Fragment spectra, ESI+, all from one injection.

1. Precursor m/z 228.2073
mass=72.081, height=1.000 "C4H10N+"
mass=156.139, height=0.631 "C9H18NO+ loss of C3H8N2"
mass=183.149, height=0.566 "C10H19N2O+ loss of C2H7N"
mass=84.081, height=0.336 "C5H10N+"
mass=201.065, height=0.313
mass=69.070, height=0.177 "C5H9+"
mass=83.086, height=0.174 "C6H11+"
mass=121.101, height=0.161
mass=67.054, height=0.144 "C5H7+"
mass=167.070, height=0.107
mass=81.070, height=0.104 "C6H9+"
mass=95.086, height=0.103 "C7H11+"
mass=107.086, height=0.100 "C8H11+"
mass=109.101, height=0.098 "C8H13+"
mass=55.055, height=0.095 "C4H7+"
mass=147.116, height=0.094
mass=163.940, height=0.091
mass=93.070, height=0.085 "C7H9+"
Annotation?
Ion formula C12H26N3O+; adduct and structure open. This scan alone may not settle the call. Estimated probability 0.93. Observed at 2.9 min.

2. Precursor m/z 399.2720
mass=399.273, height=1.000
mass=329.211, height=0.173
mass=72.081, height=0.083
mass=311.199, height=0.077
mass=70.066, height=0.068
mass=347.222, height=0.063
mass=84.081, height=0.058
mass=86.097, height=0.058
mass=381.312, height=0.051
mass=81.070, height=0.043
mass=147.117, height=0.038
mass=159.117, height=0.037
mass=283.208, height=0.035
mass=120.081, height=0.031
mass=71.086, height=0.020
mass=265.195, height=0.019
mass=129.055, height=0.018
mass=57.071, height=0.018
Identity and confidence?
Small ions: 159.117 C12H15+, 147.117 C11H15+, 120.081 C8H10N+, 86.097 C5H12N+, 84.081 C5H10N+, 81.070 C6H9+, 72.081 C4H10N+, 71.086 C5H11+, 70.066 C4H8N+, 57.071 C4H9+. Observed at 2.9 min.

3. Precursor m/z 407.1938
mass=407.196, height=1.000 "C22H28N2NaO4+ precursor"
mass=116.070, height=0.101 "C5H10NO2+"
mass=86.097, height=0.080 "C5H12N+"
mass=70.065, height=0.067 "C4H8N+"
mass=84.081, height=0.060 "C5H10N+"
mass=120.081, height=0.059 "C8H10N+"
mass=291.194, height=0.052
mass=81.070, height=0.043 "C6H9+"
mass=87.044, height=0.040 "C4H7O2+"
mass=95.086, height=0.038 "C7H11+"
mass=121.101, height=0.034
mass=107.085, height=0.034 "C8H11+"
mass=270.192, height=0.034
mass=159.116, height=0.033 "C12H15+"
mass=135.117, height=0.032 "C10H15+"
mass=157.101, height=0.022 "C12H13+"
mass=234.123, height=0.022
mass=67.054, height=0.022 "C5H7+"
Best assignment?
Likely formula C22H28N2O4 ([M+Na]+, ion C22H28N2NaO4+). This ion alone may not settle the call. Estimated probability 0.74. Observed at 2.9 min.

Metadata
Sample origin: Mus musculus
Mass spectrometer: Q Exactive
Study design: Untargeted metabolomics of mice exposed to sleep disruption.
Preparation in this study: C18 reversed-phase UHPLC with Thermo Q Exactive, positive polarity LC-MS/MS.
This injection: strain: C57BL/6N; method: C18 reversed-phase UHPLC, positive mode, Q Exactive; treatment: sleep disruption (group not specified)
Title: ONR MouseStudy
